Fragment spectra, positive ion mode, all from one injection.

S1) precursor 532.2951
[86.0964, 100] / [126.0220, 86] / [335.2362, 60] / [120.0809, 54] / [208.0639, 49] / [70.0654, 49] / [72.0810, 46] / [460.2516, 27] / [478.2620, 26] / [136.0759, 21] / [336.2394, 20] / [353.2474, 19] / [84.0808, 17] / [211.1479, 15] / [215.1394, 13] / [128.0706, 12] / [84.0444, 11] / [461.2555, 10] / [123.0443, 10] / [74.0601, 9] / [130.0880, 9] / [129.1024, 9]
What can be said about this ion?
Likely formula C26H45NO8S ([M+H]+, ion C26H46NO8S+). Likely class: Steroids and steroid derivatives. It comes off at 3.0 min.
Structure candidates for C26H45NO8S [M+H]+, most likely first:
  CC(CCC(=O)NCCS(=O)(=O)O)C1CCC2(O)C3C(O)CC4CC(O)CC(O)C4(C)C3CCC12C 4%
  CC(CCC(=O)NCCS(=O)(=O)O)C1CCC2C3C(O)C(O)C4CC(O)CCC4(C)C3CC(O)C12C (in silico) 3%
  CC(CCC(=O)NCCS(=O)(=O)O)C1C(O)CC2C3C(O)C(O)C4CC(O)CCC4(C)C3CCC21C (in silico) 3%
  other 90%
Peak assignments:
  478.2620 C26H40NO5S+ loss of 3 H2O
  460.2516 C26H38NO4S+ loss of H8O4
  353.2474 C24H33O2+
  335.2362 C24H31O+
  211.1479 C16H19+
  208.0639 C7H14NO4S+
  136.0759 C8H10NO+
  128.0706 C6H10NO2+
  126.0220 C2H8NO3S+
  123.0443 C7H7O2+
  120.0809 C8H10N+
  86.0964 C5H12N+
  84.0808 C5H10N+
  84.0444 C4H6NO+
  74.0601 C3H8NO+
  72.0810 C4H10N+
  70.0654 C4H8N+

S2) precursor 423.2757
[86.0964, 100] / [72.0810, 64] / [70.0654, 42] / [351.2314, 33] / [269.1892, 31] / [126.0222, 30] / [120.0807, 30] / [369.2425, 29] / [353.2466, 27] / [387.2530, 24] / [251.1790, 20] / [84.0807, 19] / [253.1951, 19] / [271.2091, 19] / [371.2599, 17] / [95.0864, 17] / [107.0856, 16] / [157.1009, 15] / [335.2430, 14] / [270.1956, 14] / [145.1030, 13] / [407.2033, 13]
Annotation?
Neutral losses: 3 H2O to 369.2425. Fragments with one fitting formula: 157.1009 C12H13+, 120.0807 C8H10N+, 107.0856 C8H11+, 95.0864 C7H11+, 86.0964 C5H12N+, 84.0807 C5H10N+, 72.0810 C4H10N+, 70.0654 C4H8N+. Formula candidates: C25H35N4O2+ (score 0.30, explains 92%). It comes off at 3.0 min.

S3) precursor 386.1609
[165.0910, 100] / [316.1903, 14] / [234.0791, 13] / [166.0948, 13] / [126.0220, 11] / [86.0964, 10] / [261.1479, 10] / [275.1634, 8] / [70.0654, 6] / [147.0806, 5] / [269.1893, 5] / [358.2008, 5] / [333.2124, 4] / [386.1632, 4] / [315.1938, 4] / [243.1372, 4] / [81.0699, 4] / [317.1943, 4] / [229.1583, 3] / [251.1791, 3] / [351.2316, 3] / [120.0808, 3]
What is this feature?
Tentatively alpha-CEHC taurine, Cc1c(C)c2c(c(C)c1O)CCC(C)(CCC(=O)NCCS(=O)(=O)O)O2 (C18H27NO6S, [M+H]+). It comes off at 3.0 min.
Structure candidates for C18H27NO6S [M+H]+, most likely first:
  alpha-CEHC taurine, Cc1c(C)c2c(c(C)c1O)CCC(C)(CCC(=O)NCCS(=O)(=O)O)O2 66%
  other 34%
Peak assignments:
  386.1632 C18H28NO6S+ precursor
  275.1634 C17H23O3+
  261.1479 C16H21O3+
  234.0791 C9H16NO4S+
  165.0910 C10H13O2+
  147.0806 C10H11O+
  126.0220 C2H8NO3S+
  86.0964 C5H12N+
  70.0654 C4H8N+

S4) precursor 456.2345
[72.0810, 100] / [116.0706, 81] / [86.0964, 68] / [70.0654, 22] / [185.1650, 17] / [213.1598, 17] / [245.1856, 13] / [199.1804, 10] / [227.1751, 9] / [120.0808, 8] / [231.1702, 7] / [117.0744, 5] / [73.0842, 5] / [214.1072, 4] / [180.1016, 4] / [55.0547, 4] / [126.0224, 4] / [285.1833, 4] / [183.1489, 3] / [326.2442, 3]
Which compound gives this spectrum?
Fragments with one fitting formula: 120.0808 C8H10N+, 116.0706 C5H10NO2+, 86.0964 C5H12N+, 72.0810 C4H10N+, 70.0654 C4H8N+. Formula candidates: C21H34N3O8+ (score 0.12, explains 94%). It comes off at 3.0 min.

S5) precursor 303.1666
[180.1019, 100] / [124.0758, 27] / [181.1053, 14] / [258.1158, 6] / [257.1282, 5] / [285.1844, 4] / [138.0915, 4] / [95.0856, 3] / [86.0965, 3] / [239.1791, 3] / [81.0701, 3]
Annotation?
Ion formula probably C12H23N4O5+. Possibly formed in the source. It comes off at 3.1 min.
Peak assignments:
  180.1019 C10H14NO2+
  124.0758 C7H10NO+

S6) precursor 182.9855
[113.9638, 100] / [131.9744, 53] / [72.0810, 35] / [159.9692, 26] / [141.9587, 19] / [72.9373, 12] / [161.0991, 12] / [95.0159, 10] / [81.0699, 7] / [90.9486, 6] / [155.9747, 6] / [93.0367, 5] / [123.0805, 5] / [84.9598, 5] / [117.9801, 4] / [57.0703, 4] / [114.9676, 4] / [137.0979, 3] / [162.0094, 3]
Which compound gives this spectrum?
Likely iron adduct ion: FeC5H7N2O2+. It comes off at 3.1 min.

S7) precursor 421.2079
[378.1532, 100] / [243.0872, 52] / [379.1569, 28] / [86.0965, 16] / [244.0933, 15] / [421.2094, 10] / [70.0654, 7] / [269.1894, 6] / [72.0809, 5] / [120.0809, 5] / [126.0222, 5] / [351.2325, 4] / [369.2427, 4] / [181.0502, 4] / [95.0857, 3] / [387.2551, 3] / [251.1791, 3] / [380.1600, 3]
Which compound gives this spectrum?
Fragments with one fitting formula: 120.0809 C8H10N+, 86.0965 C5H12N+, 72.0809 C4H10N+, 70.0654 C4H8N+. It comes off at 3.1 min.

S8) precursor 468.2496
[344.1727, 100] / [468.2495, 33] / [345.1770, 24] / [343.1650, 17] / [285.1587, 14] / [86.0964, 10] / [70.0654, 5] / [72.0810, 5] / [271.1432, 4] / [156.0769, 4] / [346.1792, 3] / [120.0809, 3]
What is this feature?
Ion formula probably C26H34N3O5+. This spectrum alone may not be enough to confirm it. It comes off at 3.1 min.
Peak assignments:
  468.2495 C26H34N3O5+ precursor
  344.1727 C19H24N2O4+•
  343.1650 C19H23N2O4+
  285.1587 C17H21N2O2+
  86.0964 C5H12N+
  72.0810 C4H10N+
  70.0654 C4H8N+

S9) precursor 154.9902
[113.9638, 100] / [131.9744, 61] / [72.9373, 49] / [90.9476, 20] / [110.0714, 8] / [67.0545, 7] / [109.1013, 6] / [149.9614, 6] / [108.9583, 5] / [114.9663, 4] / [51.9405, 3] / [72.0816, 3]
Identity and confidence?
Likely inorganic or metal-containing ion. It comes off at 3.1 min.

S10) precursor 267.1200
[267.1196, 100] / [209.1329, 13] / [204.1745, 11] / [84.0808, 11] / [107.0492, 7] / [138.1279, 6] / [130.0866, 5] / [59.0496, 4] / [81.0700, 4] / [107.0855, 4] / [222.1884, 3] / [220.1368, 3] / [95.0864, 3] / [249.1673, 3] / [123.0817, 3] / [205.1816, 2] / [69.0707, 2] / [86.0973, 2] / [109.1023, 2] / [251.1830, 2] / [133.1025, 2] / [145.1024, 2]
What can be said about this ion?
Fragments with one fitting formula: 109.1023 C8H13+, 107.0855 C8H11+, 95.0864 C7H11+, 84.0808 C5H10N+, 81.0700 C6H9+, 69.0707 C5H9+, 59.0496 C3H7O+. It comes off at 3.1 min.

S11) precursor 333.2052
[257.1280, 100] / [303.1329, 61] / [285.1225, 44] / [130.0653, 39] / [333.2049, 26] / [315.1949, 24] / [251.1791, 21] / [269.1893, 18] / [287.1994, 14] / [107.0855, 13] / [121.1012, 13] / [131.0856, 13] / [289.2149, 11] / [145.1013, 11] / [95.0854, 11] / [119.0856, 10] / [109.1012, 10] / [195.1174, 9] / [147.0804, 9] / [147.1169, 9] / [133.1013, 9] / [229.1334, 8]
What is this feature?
Likely formula C20H28O4 ([M+H]+, ion C20H29O4+). Much of the strong signal is not assigned to this ion. It comes off at 3.1 min.

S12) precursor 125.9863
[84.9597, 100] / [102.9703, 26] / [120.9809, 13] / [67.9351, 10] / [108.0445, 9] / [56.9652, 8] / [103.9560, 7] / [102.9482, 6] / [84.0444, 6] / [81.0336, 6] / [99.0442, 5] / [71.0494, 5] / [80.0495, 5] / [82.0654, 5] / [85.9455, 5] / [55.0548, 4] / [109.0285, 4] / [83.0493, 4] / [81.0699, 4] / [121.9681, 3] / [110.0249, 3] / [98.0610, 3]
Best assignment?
Likely calcium adduct ion: CaC3H4NO2+. It comes off at 3.1 min.

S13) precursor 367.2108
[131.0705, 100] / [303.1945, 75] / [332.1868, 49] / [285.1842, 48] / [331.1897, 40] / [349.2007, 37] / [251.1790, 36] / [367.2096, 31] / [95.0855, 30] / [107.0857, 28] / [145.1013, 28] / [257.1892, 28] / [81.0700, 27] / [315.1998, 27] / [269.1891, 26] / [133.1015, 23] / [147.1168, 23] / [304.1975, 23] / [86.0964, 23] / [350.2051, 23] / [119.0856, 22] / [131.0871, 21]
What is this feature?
Neutral losses: H2O to 349.2007, 2 H2O to 331.1897, CH2O2 + H2O to 303.1945. Fragments with one fitting formula: 147.1168 C11H15+, 145.1013 C11H13+, 133.1015 C10H13+, 119.0856 C9H11+, 107.0857 C8H11+, 95.0855 C7H11+, 86.0964 C5H12N+, 81.0700 C6H9+. It comes off at 3.1 min.

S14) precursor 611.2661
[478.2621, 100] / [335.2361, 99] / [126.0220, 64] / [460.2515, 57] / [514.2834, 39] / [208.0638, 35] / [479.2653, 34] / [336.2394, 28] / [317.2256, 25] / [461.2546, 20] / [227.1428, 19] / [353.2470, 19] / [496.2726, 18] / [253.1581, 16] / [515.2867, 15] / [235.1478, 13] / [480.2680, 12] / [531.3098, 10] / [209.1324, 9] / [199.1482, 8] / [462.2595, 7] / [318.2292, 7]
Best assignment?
Likely formula C26H43NO10S2 ([M+NH4]+, ion C26H47N2O10S2+). Likely class: Steroids and steroid derivatives. It comes off at 3.1 min.
Peak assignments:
  531.3098 C26H47N2O7S+ loss of SO3
  514.2834 C26H44NO7S+ loss of H3NO3S
  478.2621 C22H40NO10+
  460.2515 C22H38NO9+
  227.1428 C16H19O+
  208.0638 C7H14NO4S+
  199.1482 C15H19+
  126.0220 C2H8NO3S+

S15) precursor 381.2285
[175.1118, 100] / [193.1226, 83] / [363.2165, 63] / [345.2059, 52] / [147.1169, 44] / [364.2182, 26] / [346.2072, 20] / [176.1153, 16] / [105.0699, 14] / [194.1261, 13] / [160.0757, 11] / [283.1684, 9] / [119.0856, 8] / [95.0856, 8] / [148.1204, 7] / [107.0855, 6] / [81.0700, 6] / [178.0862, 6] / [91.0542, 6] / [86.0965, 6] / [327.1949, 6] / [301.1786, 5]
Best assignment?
Likely formula C21H32O6 ([M+H]+, ion C21H33O6+). It comes off at 3.1 min.
Peak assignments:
  363.2165 C21H31O5+ loss of H2O
  345.2059 C21H29O4+ loss of 2 H2O
  327.1949 C21H27O3+ loss of 3 H2O
  301.1786 C19H25O3+ loss of C2H8O3
  283.1684 C19H23O2+ loss of C2H10O4
  193.1226 C12H17O2+
  175.1118 C12H15O+
  147.1169 C11H15+
  119.0856 C9H11+
  107.0855 C8H11+
  105.0699 C8H9+
  95.0856 C7H11+
  91.0542 C7H7+
  81.0700 C6H9+

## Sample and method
Organism: Mus musculus
MS platform: Q-Exactive
Preparation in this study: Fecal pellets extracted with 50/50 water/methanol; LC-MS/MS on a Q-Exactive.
Run details: dose: 8 weeks; material: feces; setting: In chamber; time: collection 9; treatment: intermittent hypoxia (IHH); medium: high-fat diet; latitude and longitude as deposited: 32.84 N, 117.26 W; extract: 50/50 water/methanol; cage: 1; genotype: LDLR knockout
Title: Mouse Fecal Metabolites
Tags: Mouse, Fecal, Feces
Accession: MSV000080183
